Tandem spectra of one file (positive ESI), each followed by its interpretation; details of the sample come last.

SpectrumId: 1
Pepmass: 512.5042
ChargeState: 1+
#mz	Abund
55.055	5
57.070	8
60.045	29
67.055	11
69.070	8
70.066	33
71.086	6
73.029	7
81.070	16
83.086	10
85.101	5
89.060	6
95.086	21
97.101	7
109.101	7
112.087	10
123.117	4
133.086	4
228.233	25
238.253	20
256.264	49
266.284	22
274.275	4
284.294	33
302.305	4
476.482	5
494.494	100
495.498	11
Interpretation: Likely formula C32H65NO3 ([M+H]+, ion C32H66NO3+). Confidence 0.90. Eluted at 7.3 min.
Peaks: 55.055 C4H7+; 57.070 C4H9+; 60.045 C2H6NO+; 67.055 C5H7+; 69.070 C5H9+; 70.066 C4H8N+; 71.086 C5H11+; 73.029 C3H5O2+; 81.070 C6H9+; 83.086 C6H11+; 85.101 C6H13+; 95.086 C7H11+; 97.101 C7H13+; 109.101 C8H13+; 123.117 C9H15+; 228.233 C14H30NO+; 238.253 C16H32N+; 256.264 C16H34NO+; 266.284 C18H36N+; 274.275 C16H36NO2+; 284.294 C18H38NO+; 302.305 C18H40NO2+; 476.482 C32H62NO+; 494.494 C32H64NO2+

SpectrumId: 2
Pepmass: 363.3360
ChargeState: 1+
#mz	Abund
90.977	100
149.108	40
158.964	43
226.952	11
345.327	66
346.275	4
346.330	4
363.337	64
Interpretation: Precursor loses H2O to 345.327. By mass alone: 149.108 C9H13N2+. No formula scored well. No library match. Eluted at 7.7 min.

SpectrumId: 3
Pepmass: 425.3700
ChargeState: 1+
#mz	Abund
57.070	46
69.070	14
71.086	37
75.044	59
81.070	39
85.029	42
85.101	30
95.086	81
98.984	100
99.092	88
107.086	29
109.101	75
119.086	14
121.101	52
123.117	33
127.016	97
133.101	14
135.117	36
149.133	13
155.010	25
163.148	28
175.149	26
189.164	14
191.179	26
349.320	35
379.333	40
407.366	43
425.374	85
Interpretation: By mass alone: 163.148 C12H19+, 149.133 C11H17+, 135.117 C10H15+, 133.101 C10H13+, 123.117 C9H15+, 119.086 C9H11+, 109.101 C8H13+, 107.086 C8H11+, 99.092 C5H11N2+, 95.086 C7H11+, 85.101 C6H13+, 85.029 C4H5O2+, 81.070 C6H9+, 75.044 C3H7O2+, 71.086 C5H11+, 69.070 C5H9+, 57.070 C4H9+. No formula scored well. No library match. Eluted at 7.5 min.

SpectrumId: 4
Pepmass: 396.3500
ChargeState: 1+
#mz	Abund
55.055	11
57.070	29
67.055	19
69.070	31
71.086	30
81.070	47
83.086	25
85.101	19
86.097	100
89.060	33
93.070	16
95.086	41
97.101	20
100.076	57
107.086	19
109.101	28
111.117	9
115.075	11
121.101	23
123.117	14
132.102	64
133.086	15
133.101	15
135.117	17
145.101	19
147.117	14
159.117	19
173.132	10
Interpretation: By mass alone: 173.132 C13H17+, 159.117 C12H15+, 147.117 C11H15+, 145.101 C11H13+, 135.117 C10H15+, 133.101 C10H13+, 133.086 C6H13O3+, 123.117 C9H15+, 111.117 C8H15+, 109.101 C8H13+, 107.086 C8H11+, 97.101 C7H13+, 95.086 C7H11+, 93.070 C7H9+, 89.060 C4H9O2+, 86.097 C5H12N+, 85.101 C6H13+, 83.086 C6H11+, 81.070 C6H9+, 71.086 C5H11+, 69.070 C5H9+, 67.055 C5H7+, 57.070 C4H9+, 55.055 C4H7+. No formula scored well. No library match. Eluted at 5.8 min.

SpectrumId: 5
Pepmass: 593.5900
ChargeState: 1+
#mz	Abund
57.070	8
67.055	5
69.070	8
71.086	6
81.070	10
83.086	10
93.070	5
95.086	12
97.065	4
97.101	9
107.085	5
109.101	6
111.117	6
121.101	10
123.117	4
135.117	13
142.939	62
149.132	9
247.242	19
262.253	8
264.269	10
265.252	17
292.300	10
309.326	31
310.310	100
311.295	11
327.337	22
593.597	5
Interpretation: By mass alone: 149.132 C11H17+, 135.117 C10H15+, 111.117 C8H15+, 109.101 C8H13+, 97.101 C7H13+, 95.086 C7H11+, 93.070 C7H9+, 83.086 C6H11+, 81.070 C6H9+, 71.086 C5H11+, 69.070 C5H9+, 57.070 C4H9+. No formula scored well. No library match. Eluted at 7.1 min.

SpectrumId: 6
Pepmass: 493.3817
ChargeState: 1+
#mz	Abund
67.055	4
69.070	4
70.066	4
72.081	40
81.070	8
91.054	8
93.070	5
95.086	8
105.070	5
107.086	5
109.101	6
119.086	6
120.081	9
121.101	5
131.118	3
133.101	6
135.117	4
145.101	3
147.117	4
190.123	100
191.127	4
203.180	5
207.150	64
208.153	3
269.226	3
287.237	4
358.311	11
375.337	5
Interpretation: By mass alone: 133.101 C10H13+, 120.081 C8H10N+, 119.086 C9H11+, 109.101 C8H13+, 107.086 C8H11+, 95.086 C7H11+, 93.070 C7H9+, 91.054 C7H7+, 81.070 C6H9+, 72.081 C4H10N+. No formula scored well. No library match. Eluted at 5.6 min.

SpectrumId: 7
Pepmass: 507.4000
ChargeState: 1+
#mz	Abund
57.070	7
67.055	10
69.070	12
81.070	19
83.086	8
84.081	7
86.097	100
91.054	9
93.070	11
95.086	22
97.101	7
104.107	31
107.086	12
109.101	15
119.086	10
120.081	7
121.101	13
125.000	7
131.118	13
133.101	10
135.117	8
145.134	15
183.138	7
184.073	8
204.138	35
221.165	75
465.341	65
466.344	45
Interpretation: Best ion formula, uncertain: C26H55N2O7+. Another ion of the same compound would help confirm this. Confidence 0.78. Eluted at 5.6 min.
Peaks: 57.070 C4H9+; 67.055 C5H7+; 69.070 C5H9+; 81.070 C6H9+; 83.086 C6H11+; 84.081 C5H10N+; 86.097 C5H12N+; 91.054 C7H7+; 93.070 C7H9+; 95.086 C7H11+; 97.101 C7H13+; 104.107 C5H14NO+; 107.086 C8H11+; 109.101 C8H13+; 119.086 C9H11+; 120.081 C8H10N+; 131.118 C6H15N2O+; 133.101 C10H13+; 135.117 C10H15+; 145.134 C7H17N2O+; 183.138 C11H19O2+; 204.138 C13H18NO+; 221.165 C13H21N2O+

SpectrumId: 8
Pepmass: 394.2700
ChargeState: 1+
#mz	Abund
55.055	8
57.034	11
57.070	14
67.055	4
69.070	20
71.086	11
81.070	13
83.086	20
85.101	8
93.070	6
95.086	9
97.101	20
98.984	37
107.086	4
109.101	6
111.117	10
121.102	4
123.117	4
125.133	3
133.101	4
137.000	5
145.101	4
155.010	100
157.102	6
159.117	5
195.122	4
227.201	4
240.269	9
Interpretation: By mass alone: 159.117 C12H15+, 157.102 C12H13+, 111.117 C8H15+, 109.101 C8H13+, 97.101 C7H13+, 95.086 C7H11+, 93.070 C7H9+, 85.101 C6H13+, 83.086 C6H11+, 81.070 C6H9+, 71.086 C5H11+, 69.070 C5H9+, 57.070 C4H9+, 57.034 C3H5O+, 55.055 C4H7+. Formula candidates: C19H41NO5P+, score 0.24. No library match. Eluted at 6.0 min.

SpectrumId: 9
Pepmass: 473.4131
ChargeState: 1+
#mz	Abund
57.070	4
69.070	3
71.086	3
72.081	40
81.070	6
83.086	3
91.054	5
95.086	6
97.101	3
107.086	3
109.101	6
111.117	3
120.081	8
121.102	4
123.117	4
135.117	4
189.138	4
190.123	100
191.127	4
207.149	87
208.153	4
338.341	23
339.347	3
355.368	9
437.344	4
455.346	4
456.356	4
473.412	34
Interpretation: By mass alone: 120.081 C8H10N+, 109.101 C8H13+, 95.086 C7H11+, 91.054 C7H7+, 81.070 C6H9+, 72.081 C4H10N+. Formula candidates: C27H57N2O2S+, score 0.08. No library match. Eluted at 5.9 min.

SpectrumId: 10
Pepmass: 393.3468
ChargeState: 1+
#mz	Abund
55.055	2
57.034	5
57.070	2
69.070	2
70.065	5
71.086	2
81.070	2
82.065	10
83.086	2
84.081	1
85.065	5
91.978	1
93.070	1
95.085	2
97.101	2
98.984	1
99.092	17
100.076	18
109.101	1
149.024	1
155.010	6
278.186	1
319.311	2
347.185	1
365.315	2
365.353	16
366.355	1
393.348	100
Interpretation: Precursor loses CO to 365.353. Formula candidates: C24H45N2O2+, score 0.55. Assuming C24H45N2O2+: fragment formulas: 365.353 C23H45N2O+, 365.315 C22H41N2O2+, 319.311 C21H39N2+, 109.101 C8H13+, 100.076 C5H10NO+, 99.092 C5H11N2+, 97.101 C7H13+, 95.085 C7H11+, 93.070 C7H9+, 85.065 C5H9O+, 84.081 C5H10N+, 83.086 C6H11+, 82.065 C5H8N+, 81.070 C6H9+, 71.086 C5H11+, 70.065 C4H8N+, 69.070 C5H9+, 57.070 C4H9+, 57.034 C3H5O+, 55.055 C4H7+. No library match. Eluted at 7.3 min.

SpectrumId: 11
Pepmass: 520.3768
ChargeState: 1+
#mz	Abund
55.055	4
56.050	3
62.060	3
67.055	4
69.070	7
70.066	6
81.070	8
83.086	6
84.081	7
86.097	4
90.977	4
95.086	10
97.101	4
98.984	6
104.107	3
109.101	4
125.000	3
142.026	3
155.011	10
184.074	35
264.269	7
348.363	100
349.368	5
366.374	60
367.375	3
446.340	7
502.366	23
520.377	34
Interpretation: Likely formula C27H54NO6P ([M+H]+, ion C27H55NO6P+). Confidence 0.82. Eluted at 7.7 min.
Peaks: 67.055 C5H7+; 69.070 C5H9+; 70.066 C4H8N+; 81.070 C6H9+; 83.086 C6H11+; 84.081 C5H10N+; 95.086 C7H11+; 97.101 C7H13+; 98.984 H4O4P+; 109.101 C8H13+; 155.011 C3H8O5P+; 184.074 C5H15NO4P+; 264.269 C18H34N+; 348.363 C24H46N+; 366.374 C24H48NO+; 446.340 C24H49NO4P+; 502.366 C27H53NO5P+; 520.377 C27H55NO6P+ (precursor)

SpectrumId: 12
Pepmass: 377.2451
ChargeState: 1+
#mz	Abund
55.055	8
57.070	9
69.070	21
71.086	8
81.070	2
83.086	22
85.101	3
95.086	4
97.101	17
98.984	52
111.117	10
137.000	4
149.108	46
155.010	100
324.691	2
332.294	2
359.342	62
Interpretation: By mass alone: 149.108 C9H13N2+, 111.117 C8H15+, 97.101 C7H13+, 83.086 C6H11+, 71.086 C5H11+, 69.070 C5H9+, 57.070 C4H9+, 55.055 C4H7+. No formula scored well. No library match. Eluted at 7.5 min.

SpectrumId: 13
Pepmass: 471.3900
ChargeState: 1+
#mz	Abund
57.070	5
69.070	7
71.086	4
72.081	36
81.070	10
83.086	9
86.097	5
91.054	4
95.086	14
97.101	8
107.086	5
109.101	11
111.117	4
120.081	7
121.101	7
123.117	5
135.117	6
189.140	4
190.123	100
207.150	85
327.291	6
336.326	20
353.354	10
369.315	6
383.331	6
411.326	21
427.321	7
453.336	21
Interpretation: By mass alone: 135.117 C10H15+, 123.117 C9H15+, 120.081 C8H10N+, 109.101 C8H13+, 107.086 C8H11+, 97.101 C7H13+, 95.086 C7H11+, 83.086 C6H11+, 81.070 C6H9+, 72.081 C4H10N+, 69.070 C5H9+. Formula candidates: C25H51N4O4+, score 0.15. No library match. Eluted at 5.7 min.

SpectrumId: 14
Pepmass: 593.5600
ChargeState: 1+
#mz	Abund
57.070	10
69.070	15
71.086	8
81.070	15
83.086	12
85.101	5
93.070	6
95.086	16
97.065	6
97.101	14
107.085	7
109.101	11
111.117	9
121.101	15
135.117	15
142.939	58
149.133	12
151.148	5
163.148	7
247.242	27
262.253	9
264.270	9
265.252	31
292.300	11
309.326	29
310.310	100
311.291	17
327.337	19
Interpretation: By mass alone: 163.148 C12H19+, 151.148 C11H19+, 149.133 C11H17+, 135.117 C10H15+, 111.117 C8H15+, 109.101 C8H13+, 107.085 C8H11+, 97.101 C7H13+, 95.086 C7H11+, 93.070 C7H9+, 85.101 C6H13+, 83.086 C6H11+, 81.070 C6H9+, 71.086 C5H11+, 69.070 C5H9+, 57.070 C4H9+. No formula scored well. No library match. Eluted at 7.2 min.

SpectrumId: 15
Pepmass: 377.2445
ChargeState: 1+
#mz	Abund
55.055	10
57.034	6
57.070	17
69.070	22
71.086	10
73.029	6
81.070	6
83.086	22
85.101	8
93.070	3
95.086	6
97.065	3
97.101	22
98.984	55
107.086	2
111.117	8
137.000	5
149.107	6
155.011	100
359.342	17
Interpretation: Best ion formula, uncertain: C24H34NaO2+. Another ion of the same compound would help confirm this. Confidence 0.81. Eluted at 6.1 min.
Peaks: 55.055 C4H7+; 57.034 C3H5O+; 57.070 C4H9+; 69.070 C5H9+; 71.086 C5H11+; 73.029 C3H5O2+; 81.070 C6H9+; 83.086 C6H11+; 85.101 C6H13+; 95.086 C7H11+; 97.101 C7H13+; 111.117 C8H15+

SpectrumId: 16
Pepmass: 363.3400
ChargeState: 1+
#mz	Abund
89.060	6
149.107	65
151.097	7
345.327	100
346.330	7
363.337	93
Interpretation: By mass alone: 149.107 C9H13N2+, 89.060 C4H9O2+. No formula scored well. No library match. Eluted at 5.7 min.

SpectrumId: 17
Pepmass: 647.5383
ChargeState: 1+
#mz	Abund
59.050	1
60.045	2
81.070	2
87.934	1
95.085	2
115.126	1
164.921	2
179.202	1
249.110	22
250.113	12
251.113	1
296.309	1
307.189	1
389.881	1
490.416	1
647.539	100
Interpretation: By mass alone: 95.085 C7H11+, 81.070 C6H9+, 60.045 C2H6NO+. No formula scored well. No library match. Eluted at 7.6 min.

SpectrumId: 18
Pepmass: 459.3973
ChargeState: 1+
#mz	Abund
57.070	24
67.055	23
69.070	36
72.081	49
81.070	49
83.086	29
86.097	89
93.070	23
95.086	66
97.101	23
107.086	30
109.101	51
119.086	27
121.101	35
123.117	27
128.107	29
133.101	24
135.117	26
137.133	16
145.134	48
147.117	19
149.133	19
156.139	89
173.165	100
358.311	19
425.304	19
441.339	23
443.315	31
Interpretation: By mass alone: 149.133 C11H17+, 147.117 C11H15+, 137.133 C10H17+, 135.117 C10H15+, 133.101 C10H13+, 123.117 C9H15+, 119.086 C9H11+, 109.101 C8H13+, 107.086 C8H11+, 97.101 C7H13+, 95.086 C7H11+, 93.070 C7H9+, 86.097 C5H12N+, 83.086 C6H11+, 81.070 C6H9+, 72.081 C4H10N+, 69.070 C5H9+, 67.055 C5H7+, 57.070 C4H9+. Formula candidates: C26H55N2O2S+, score 0.08. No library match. Eluted at 5.6 min.

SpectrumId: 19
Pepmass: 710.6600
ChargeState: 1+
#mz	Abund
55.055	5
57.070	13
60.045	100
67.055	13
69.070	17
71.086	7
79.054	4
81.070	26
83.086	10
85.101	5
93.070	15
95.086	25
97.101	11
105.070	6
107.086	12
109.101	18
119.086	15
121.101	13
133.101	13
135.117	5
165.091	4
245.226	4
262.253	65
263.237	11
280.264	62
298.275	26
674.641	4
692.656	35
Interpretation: By mass alone: 135.117 C10H15+, 133.101 C10H13+, 119.086 C9H11+, 109.101 C8H13+, 107.086 C8H11+, 105.070 C8H9+, 97.101 C7H13+, 95.086 C7H11+, 93.070 C7H9+, 83.086 C6H11+, 81.070 C6H9+, 71.086 C5H11+, 69.070 C5H9+, 67.055 C5H7+, 60.045 C2H6NO+, 57.070 C4H9+, 55.055 C4H7+. No formula scored well. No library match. Eluted at 7.5 min.

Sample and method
Organism: Homo sapiens
Instrument: Q Exactive
Study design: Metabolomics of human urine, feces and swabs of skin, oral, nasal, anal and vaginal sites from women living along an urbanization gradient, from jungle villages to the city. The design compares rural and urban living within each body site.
Clinical group: healthy
Method: C18 positive ESI, Q Exactive
Material: feces
Extract: ethanol-water (9:1)
Title: Amerindians UrbanizationGradient
Repository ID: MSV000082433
